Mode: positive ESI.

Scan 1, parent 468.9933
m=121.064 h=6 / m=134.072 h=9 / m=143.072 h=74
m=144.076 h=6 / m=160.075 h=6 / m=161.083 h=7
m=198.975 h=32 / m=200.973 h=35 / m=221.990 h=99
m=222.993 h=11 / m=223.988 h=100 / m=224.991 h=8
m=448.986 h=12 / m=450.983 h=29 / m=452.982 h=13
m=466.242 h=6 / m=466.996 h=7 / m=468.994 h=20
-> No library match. No confident formula. Precursor loses H2O to 450.983, HF to 448.986. Eluted at 431 s.

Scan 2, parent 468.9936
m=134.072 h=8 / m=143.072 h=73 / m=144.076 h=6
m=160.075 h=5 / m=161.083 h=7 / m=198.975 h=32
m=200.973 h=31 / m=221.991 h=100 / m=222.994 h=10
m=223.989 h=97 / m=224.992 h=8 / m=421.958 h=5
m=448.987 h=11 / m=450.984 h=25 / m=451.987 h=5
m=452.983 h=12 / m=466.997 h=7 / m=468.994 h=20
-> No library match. No confident formula. Precursor loses H2O to 450.984, HF to 448.987. Eluted at 429 s.

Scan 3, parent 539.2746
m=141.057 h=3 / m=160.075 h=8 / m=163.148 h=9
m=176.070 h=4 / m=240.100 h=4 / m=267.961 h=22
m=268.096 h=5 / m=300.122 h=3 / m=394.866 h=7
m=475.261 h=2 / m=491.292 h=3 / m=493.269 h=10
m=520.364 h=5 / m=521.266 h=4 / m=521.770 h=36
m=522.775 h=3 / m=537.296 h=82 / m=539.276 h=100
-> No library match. No confident formula. Precursor loses CH2O2 to 493.269. Low-mass fragments fit 163.148 C12H19+. Eluted at 425 s.

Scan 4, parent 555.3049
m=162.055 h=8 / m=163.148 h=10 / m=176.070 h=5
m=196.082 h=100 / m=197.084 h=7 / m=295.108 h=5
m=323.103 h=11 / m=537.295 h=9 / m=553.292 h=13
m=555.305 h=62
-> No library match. Ranked ion formulas (unconfirmed): C31H43N2O7+ (score 0.36, explains 100%). Low-mass fragments fit 163.148 C12H19+. Eluted at 421 s.

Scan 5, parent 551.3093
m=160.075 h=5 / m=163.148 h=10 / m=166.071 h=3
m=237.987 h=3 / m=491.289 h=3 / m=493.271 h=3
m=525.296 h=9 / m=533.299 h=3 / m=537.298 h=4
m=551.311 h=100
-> Best ion formula, uncertain: C32H43N2O6+. Eluted at 433 s.
Peak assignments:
- m/z 551.311 C32H43N2O6+ precursor
- m/z 537.298 C31H41N2O6+
- m/z 533.299 C32H41N2O5+
- m/z 525.296 C30H41N2O6+
- m/z 493.271 C29H37N2O5+
- m/z 491.289 C30H39N2O4+
- m/z 166.071 C5H12NO5+
- m/z 163.148 C12H19+
- m/z 160.075 C10H10NO+

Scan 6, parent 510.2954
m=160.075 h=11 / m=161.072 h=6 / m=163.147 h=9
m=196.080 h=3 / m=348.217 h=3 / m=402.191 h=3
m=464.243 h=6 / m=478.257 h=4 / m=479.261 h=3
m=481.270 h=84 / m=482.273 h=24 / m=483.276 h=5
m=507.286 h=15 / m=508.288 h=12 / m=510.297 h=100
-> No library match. Ranked ion formulas (unconfirmed): C29H40N3O5+ (score 0.14, explains 71%). Eluted at 426 s.

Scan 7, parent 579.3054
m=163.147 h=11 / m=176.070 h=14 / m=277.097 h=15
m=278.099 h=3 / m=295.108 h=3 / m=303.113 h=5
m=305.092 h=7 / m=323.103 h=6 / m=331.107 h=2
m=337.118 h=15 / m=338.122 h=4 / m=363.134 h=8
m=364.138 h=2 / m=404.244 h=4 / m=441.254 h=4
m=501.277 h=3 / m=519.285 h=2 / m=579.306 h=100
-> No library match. No confident formula. Precursor loses C2H4O2 to 519.285. Eluted at 443 s.

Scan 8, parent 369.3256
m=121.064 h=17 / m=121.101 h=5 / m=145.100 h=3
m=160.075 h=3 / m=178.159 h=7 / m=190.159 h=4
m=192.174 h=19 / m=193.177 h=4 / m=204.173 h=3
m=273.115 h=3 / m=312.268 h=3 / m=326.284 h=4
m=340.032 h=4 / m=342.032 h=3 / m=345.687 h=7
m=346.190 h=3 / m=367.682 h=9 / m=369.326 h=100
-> Best ion formula, uncertain: C25H41N2+. Eluted at 426 s.
Peak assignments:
- m/z 369.326 C25H41N2+ precursor
- m/z 326.284 C23H36N+
- m/z 312.268 C22H34N+
- m/z 204.173 C14H22N+
- m/z 192.174 C13H22N+
- m/z 190.159 C13H20N+
- m/z 178.159 C12H20N+
- m/z 145.100 C11H13+
- m/z 121.101 C9H13+
Chance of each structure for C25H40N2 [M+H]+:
- Haliclonadiamine, C1=CC2C(CC3CCCCC32)NCCCNC2CC3CCCCC3C2C=C1, p=15%
- other, p=85%

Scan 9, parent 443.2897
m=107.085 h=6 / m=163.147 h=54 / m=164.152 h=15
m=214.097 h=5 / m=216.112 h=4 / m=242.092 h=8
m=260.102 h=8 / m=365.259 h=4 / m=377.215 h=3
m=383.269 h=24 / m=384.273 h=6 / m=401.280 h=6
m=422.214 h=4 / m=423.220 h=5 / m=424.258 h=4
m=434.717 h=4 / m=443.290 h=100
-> Best ion formula, uncertain: C26H39N2O4+. Eluted at 428 s.
Peak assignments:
- m/z 443.290 C26H39N2O4+ precursor
- m/z 401.280 C24H37N2O3+
- m/z 383.269 C24H35N2O2+
- m/z 365.259 C24H33N2O+
- m/z 163.147 C12H19+
- m/z 107.085 C8H11+

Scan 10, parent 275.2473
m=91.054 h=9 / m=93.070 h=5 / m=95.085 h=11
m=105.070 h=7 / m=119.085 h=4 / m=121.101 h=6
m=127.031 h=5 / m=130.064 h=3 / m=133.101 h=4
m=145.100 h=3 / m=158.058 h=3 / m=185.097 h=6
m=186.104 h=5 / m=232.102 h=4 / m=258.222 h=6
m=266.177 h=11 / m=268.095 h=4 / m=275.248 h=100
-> C18H31N2+; most likely C18H30N2 as [M+H]+. No structure assigned. Eluted at 426 s.
Peak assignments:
- m/z 275.248 C18H31N2+ precursor
- m/z 258.222 C18H28N+
- m/z 145.100 C11H13+
- m/z 133.101 C10H13+
- m/z 130.064 C9H8N+
- m/z 121.101 C9H13+
- m/z 119.085 C9H11+
- m/z 105.070 C8H9+
- m/z 95.085 C7H11+
- m/z 93.070 C7H9+
- m/z 91.054 C7H7+
Chance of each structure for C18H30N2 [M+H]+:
- 4,13-diazapentacyclo[9.7.1.12,6.015,19.010,20]icosane, C1CC2CNCC3C4CCCC5CNCC(C(C1)C23)C54, p=8%
- CCC1(CN)C2CC(C3C4C=CC(C4)C32)C1(CC)CN, p=5%
- other, p=87%

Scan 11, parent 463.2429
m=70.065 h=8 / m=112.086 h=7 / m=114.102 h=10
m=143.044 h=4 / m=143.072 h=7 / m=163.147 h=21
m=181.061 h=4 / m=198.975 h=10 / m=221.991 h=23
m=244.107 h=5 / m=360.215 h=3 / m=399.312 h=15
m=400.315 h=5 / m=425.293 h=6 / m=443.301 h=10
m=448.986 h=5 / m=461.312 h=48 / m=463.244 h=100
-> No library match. No confident formula. Low-mass fragments fit 163.147 C12H19+, 143.044 C5H7N2O3+, 70.065 C4H8N+. Commonly read as 70.065 (proline immonium), though other structures fit. Eluted at 438 s.

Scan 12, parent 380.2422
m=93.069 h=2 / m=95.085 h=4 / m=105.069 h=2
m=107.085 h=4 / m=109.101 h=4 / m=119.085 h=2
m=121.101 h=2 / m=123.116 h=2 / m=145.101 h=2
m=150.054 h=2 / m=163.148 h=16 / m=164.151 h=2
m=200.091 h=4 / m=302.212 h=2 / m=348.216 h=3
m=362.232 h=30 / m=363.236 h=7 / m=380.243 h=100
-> C21H34NO5+; most likely C21H33NO5 as [M+H]+. No structure assigned. Eluted at 428 s.
Peak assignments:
- m/z 380.243 C21H34NO5+ precursor
- m/z 362.232 C21H32NO4+
- m/z 348.216 C20H30NO4+
- m/z 302.212 C19H28NO2+
- m/z 200.091 C9H14NO4+
- m/z 163.148 C12H19+
- m/z 150.054 C8H8NO2+
- m/z 145.101 C11H13+
- m/z 123.116 C9H15+
- m/z 121.101 C9H13+
- m/z 119.085 C9H11+
- m/z 109.101 C8H13+
- m/z 107.085 C8H11+
- m/z 105.069 C8H9+
- m/z 95.085 C7H11+
- m/z 93.069 C7H9+

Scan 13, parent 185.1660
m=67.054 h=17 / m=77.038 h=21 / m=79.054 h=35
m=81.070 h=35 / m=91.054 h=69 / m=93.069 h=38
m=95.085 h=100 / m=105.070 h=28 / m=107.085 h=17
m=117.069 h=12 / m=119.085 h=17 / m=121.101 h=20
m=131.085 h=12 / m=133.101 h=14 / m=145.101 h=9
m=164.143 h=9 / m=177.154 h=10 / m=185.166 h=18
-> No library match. Ranked ion formulas (unconfirmed): C10H21N2O+ (score 0.28, explains 62%). Low-mass fragments fit 95.085 C7H11+, 81.070 C6H9+, 67.054 C5H7+. Eluted at 427 s.

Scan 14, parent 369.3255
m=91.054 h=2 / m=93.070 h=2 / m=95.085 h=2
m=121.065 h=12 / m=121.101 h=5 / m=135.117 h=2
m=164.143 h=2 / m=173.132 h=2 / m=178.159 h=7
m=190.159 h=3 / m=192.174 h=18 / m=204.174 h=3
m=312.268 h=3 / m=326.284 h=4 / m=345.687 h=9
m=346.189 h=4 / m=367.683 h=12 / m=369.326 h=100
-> Best ion formula, uncertain: C25H41N2+. Eluted at 425 s.
Peak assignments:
- m/z 369.326 C25H41N2+ precursor
- m/z 326.284 C23H36N+
- m/z 312.268 C22H34N+
- m/z 204.174 C14H22N+
- m/z 192.174 C13H22N+
- m/z 190.159 C13H20N+
- m/z 178.159 C12H20N+
- m/z 173.132 C13H17+
- m/z 164.143 C11H18N+
- m/z 135.117 C10H15+
- m/z 121.101 C9H13+
- m/z 95.085 C7H11+
- m/z 93.070 C7H9+
- m/z 91.054 C7H7+
Chance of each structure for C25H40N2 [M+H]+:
- Haliclonadiamine, C1=CC2C(CC3CCCCC32)NCCCNC2CC3CCCCC3C2C=C1, p=15%
- other, p=85%

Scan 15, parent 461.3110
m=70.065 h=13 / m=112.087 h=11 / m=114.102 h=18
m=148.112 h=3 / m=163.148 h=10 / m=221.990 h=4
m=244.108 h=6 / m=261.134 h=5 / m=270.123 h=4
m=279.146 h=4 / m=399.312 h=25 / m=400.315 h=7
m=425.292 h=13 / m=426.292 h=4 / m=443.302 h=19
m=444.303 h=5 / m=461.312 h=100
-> C25H41N4O4+; most likely C25H40N4O4 as [M+H]+. No structure assigned. Eluted at 435 s.
Peak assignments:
- m/z 461.312 C25H41N4O4+ precursor
- m/z 443.302 C25H39N4O3+
- m/z 425.292 C25H37N4O2+
- m/z 399.312 C24H39N4O+
- m/z 261.134 C13H17N4O2+
- m/z 244.108 C13H14N3O2+
- m/z 163.148 C12H19+
- m/z 148.112 C10H14N+
- m/z 114.102 C5H12N3+
- m/z 112.087 C5H10N3+
- m/z 70.065 C4H8N+

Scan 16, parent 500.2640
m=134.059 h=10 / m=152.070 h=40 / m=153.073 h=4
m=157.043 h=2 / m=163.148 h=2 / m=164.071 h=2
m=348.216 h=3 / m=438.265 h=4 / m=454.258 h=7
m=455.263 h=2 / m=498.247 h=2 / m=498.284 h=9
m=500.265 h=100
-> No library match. No confident formula. Precursor loses CH2O2 to 454.258. Low-mass fragments fit 163.148 C12H19+. Eluted at 435 s.

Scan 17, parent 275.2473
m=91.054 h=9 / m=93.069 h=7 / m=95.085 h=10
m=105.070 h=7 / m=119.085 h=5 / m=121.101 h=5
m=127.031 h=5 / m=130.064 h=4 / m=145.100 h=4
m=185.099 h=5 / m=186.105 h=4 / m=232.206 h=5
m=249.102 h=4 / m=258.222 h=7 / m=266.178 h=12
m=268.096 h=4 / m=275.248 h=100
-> C18H31N2+; most likely C18H30N2 as [M+H]+. No structure assigned. Eluted at 428 s.
Peak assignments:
- m/z 275.248 C18H31N2+ precursor
- m/z 258.222 C18H28N+
- m/z 232.206 C16H26N+
- m/z 145.100 C11H13+
- m/z 130.064 C9H8N+
- m/z 121.101 C9H13+
- m/z 119.085 C9H11+
- m/z 105.070 C8H9+
- m/z 95.085 C7H11+
- m/z 93.069 C7H9+
- m/z 91.054 C7H7+
Chance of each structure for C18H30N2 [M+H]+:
- 4,13-diazapentacyclo[9.7.1.12,6.015,19.010,20]icosane, C1CC2CNCC3C4CCCC5CNCC(C(C1)C23)C54, p=9%
- CCC1(CN)C2CC(C3C4C=CC(C4)C32)C1(CC)CN, p=5%
- other, p=86%

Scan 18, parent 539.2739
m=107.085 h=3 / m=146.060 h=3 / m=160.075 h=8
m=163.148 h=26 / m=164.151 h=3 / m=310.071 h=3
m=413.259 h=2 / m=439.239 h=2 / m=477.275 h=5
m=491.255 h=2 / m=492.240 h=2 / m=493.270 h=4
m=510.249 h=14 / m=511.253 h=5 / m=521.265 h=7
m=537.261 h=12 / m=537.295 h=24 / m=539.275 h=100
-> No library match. No confident formula. Precursor loses H2O to 521.265, CH2O2 to 493.270. Low-mass fragments fit 163.148 C12H19+, 107.085 C8H11+. Eluted at 433 s.

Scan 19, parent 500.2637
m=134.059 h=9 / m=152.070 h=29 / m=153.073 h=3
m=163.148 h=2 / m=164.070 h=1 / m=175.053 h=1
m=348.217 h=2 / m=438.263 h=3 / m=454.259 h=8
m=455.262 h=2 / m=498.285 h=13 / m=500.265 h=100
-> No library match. No confident formula. Precursor loses CH2O2 to 454.259. Low-mass fragments fit 163.148 C12H19+. Eluted at 431 s.

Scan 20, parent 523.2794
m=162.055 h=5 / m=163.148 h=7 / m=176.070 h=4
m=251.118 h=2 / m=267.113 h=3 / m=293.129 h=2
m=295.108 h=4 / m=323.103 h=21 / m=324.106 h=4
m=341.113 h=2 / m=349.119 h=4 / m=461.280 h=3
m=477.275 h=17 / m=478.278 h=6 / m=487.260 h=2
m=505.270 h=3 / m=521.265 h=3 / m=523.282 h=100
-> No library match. Ranked ion formulas (unconfirmed): C30H39N2O6+ (score 0.74, explains 95%). Top candidate: [M+H]+ of C30H38N2O6. Assuming C30H39N2O6+: fragments: 505.270 C30H37N2O5+, 487.260 C30H35N2O4+, 477.275 C29H37N2O4+, 461.280 C29H37N2O3+, 349.119 C20H17N2O4+, 341.113 C18H17N2O5+, 323.103 C18H15N2O4+, 295.108 C17H15N2O3+, 293.129 C18H17N2O2+, 267.113 C16H15N2O2+, 251.118 C16H15N2O+, 176.070 C10H10NO2+, 163.148 C12H19+, 162.055 C9H8NO2+. Precursor loses H2O to 505.270, 2 H2O to 487.260, CH2O2 to 477.275. Eluted at 441 s.

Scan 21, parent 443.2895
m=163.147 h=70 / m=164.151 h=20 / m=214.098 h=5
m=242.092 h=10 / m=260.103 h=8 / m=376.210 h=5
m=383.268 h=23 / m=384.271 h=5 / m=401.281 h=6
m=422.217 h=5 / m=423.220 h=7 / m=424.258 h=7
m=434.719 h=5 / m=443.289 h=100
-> Best ion formula, uncertain: C26H39N2O4+. Eluted at 430 s.
Peak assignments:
- m/z 443.289 C26H39N2O4+ precursor
- m/z 401.281 C24H37N2O3+
- m/z 383.268 C24H35N2O2+
- m/z 163.147 C12H19+

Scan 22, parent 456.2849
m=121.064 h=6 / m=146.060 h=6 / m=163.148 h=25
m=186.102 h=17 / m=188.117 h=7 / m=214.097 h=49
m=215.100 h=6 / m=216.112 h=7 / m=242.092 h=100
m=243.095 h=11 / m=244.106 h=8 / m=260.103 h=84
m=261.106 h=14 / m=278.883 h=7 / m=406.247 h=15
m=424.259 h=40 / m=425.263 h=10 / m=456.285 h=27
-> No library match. Ranked ion formulas (unconfirmed): C26H38N3O4+ (score 0.58, explains 85%). Top candidate: [M+H]+ of C26H37N3O4. Assuming C26H38N3O4+: assigned ions: 424.259 C25H34N3O3+, 406.247 C25H32N3O2+, 260.103 C13H14N3O3+, 244.106 C13H14N3O2+, 242.092 C13H12N3O2+, 216.112 C12H14N3O+, 214.097 C12H12N3O+, 188.117 C11H14N3+, 186.102 C11H12N3+, 163.148 C12H19+, 146.060 C9H8NO+, 121.064 C8H9O+. Precursor loses CH4O to 424.259. Eluted at 433 s.

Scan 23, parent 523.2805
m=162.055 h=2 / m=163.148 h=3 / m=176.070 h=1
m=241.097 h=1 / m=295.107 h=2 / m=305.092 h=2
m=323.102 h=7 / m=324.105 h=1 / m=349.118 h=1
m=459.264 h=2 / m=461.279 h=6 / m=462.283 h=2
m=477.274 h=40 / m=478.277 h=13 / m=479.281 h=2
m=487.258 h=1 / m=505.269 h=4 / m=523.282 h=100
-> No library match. No confident formula. Precursor loses CH2O2 to 477.274. Low-mass fragments fit 163.148 C12H19+. Eluted at 445 s.

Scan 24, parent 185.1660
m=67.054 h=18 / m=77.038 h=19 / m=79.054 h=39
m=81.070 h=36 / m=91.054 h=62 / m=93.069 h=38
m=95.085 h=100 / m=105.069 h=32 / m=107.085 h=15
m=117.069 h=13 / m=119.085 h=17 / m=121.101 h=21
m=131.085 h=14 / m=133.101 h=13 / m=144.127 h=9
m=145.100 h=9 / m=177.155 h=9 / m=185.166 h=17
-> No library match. Ranked ion formulas (unconfirmed): C10H21N2O+ (score 0.31, explains 59%). Low-mass fragments fit 95.085 C7H11+, 81.070 C6H9+, 67.054 C5H7+. Eluted at 426 s.

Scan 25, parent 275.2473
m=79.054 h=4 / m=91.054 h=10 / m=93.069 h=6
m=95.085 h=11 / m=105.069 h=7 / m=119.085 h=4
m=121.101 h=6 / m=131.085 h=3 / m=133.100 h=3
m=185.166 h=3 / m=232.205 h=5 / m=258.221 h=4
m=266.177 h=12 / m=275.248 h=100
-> C18H31N2+; most likely C18H30N2 as [M+H]+. No structure assigned. Eluted at 423 s.
Peak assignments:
- m/z 275.248 C18H31N2+ precursor
- m/z 258.221 C18H28N+
- m/z 232.205 C16H26N+
- m/z 133.100 C10H13+
- m/z 131.085 C10H11+
- m/z 121.101 C9H13+
- m/z 119.085 C9H11+
- m/z 105.069 C8H9+
- m/z 95.085 C7H11+
- m/z 93.069 C7H9+
- m/z 91.054 C7H7+
- m/z 79.054 C6H7+
Chance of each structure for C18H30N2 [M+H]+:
- 4,13-diazapentacyclo[9.7.1.12,6.015,19.010,20]icosane, C1CC2CNCC3C4CCCC5CNCC(C(C1)C23)C54, p=9%
- CCC1(CN)C2CC(C3C4C=CC(C4)C32)C1(CC)CN, p=5%
- other, p=86%

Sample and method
Organism or sample type: Dendrilla (sponge)
This injection: method: C18 reversed phase, positive ESI, Bruker ImpactII Qq-TOF; material: frozen sponge tissue; extract: dichloromethane-methanol (1:1); setting: Solomon Islands
Title: Mass spec data for marine sponges of disparate phylogeny
